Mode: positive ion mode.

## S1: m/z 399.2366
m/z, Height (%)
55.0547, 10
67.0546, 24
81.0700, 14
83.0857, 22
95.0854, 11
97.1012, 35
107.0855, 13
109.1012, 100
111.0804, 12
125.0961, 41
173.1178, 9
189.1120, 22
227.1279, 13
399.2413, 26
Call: Likely formula C21H34O7 ([M+H]+, ion C21H35O7+). Confidence 0.71. It comes off at 4.8 min.
Fragment ions: 399.2413 C21H35O7+ (precursor) | 227.1279 C12H19O4+ | 189.1120 C9H17O4+ | 173.1178 C9H17O3+ | 125.0961 C8H13O+ | 111.0804 C7H11O+ | 109.1012 C8H13+ | 107.0855 C8H11+ | 97.1012 C7H13+ | 95.0854 C7H11+ | 83.0857 C6H11+ | 81.0700 C6H9+ | 67.0546 C5H7+ | 55.0547 C4H7+

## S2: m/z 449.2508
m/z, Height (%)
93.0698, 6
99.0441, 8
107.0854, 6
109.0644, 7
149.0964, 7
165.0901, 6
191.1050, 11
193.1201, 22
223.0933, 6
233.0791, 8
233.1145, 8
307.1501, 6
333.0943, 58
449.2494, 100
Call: Best ion formula, uncertain: C23H38NaO7+. This scan alone may not settle the call. Confidence 0.77. It comes off at 4.8 min.
Fragment ions: 449.2494 C23H38NaO7+ (precursor) | 233.1145 C12H18NaO3+ | 233.0791 C11H14NaO4+ | 223.0933 C10H16NaO4+ | 193.1201 C10H18NaO2+ | 191.1050 C10H16NaO2+ | 165.0901 C10H13O2+ | 149.0964 C10H13O+ | 109.0644 C7H9O+ | 107.0854 C8H11+ | 99.0441 C5H7O2+ | 93.0698 C7H9+

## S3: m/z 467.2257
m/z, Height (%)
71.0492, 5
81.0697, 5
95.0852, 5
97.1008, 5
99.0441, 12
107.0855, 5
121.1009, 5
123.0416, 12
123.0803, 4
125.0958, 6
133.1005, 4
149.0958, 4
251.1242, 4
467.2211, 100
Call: By mass alone: 149.0958 C10H13O+, 125.0958 C8H13O+, 123.0803 C8H11O+, 121.1009 C9H13+, 107.0855 C8H11+, 99.0441 C5H7O2+, 97.1008 C7H13+, 95.0852 C7H11+, 81.0697 C6H9+, 71.0492 C4H7O+. It comes off at 4.8 min.

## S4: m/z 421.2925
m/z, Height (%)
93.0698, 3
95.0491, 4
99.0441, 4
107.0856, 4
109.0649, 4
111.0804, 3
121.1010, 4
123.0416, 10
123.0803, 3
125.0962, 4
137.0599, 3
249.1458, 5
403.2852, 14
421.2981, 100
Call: By mass alone: 137.0599 C8H9O2+, 125.0962 C8H13O+, 123.0803 C8H11O+, 121.1010 C9H13+, 111.0804 C7H11O+, 109.0649 C7H9O+, 107.0856 C8H11+, 99.0441 C5H7O2+, 95.0491 C6H7O+, 93.0698 C7H9+. It comes off at 4.8 min.

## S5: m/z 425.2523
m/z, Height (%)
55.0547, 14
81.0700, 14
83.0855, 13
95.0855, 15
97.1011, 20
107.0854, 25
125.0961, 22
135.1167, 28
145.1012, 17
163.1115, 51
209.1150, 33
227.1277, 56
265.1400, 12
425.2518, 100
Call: Best ion formula, uncertain: C23H37O7+. This scan alone may not settle the call. Confidence 0.81. It comes off at 4.8 min.
Fragment ions: 425.2518 C23H37O7+ (precursor) | 227.1277 C12H19O4+ | 163.1115 C11H15O+ | 145.1012 C11H13+ | 135.1167 C10H15+ | 125.0961 C8H13O+ | 107.0854 C8H11+ | 97.1011 C7H13+ | 95.0855 C7H11+ | 83.0855 C6H11+ | 81.0700 C6H9+ | 55.0547 C4H7+

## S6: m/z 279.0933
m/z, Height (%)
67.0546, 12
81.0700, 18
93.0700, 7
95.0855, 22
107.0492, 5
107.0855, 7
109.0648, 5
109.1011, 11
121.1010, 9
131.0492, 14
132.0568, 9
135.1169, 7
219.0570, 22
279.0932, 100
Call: Ion formula C18H16OP+; adduct and structure open. It comes off at 4.8 min.

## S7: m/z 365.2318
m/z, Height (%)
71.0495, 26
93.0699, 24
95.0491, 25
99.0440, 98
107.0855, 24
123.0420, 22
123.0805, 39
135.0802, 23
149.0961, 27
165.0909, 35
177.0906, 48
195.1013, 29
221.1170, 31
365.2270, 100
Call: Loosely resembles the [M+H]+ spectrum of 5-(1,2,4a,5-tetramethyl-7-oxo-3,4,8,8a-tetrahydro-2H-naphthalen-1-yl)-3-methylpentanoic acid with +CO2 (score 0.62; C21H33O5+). Ranked ion formulas (unconfirmed): C21H33O5+ (score 0.87, explains 96%). Under C21H33O5+: fragment formulas: 221.1170 C13H17O3+, 195.1013 C11H15O3+, 177.0906 C11H13O2+, 165.0909 C10H13O2+, 149.0961 C10H13O+, 135.0802 C9H11O+, 123.0805 C8H11O+, 107.0855 C8H11+, 99.0440 C5H7O2+, 95.0491 C6H7O+, 93.0699 C7H9+, 71.0495 C4H7O+. It comes off at 4.8 min.

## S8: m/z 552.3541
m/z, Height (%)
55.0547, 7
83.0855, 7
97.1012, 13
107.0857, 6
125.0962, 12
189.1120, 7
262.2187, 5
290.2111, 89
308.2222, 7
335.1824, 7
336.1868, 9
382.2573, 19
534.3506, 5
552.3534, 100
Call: By mass alone: 125.0962 C8H13O+, 107.0857 C8H11+, 97.1012 C7H13+, 83.0855 C6H11+, 55.0547 C4H7+. It comes off at 4.9 min.

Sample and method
Source given for the study: environmental samples
MS platform: Q Exactive
Preparation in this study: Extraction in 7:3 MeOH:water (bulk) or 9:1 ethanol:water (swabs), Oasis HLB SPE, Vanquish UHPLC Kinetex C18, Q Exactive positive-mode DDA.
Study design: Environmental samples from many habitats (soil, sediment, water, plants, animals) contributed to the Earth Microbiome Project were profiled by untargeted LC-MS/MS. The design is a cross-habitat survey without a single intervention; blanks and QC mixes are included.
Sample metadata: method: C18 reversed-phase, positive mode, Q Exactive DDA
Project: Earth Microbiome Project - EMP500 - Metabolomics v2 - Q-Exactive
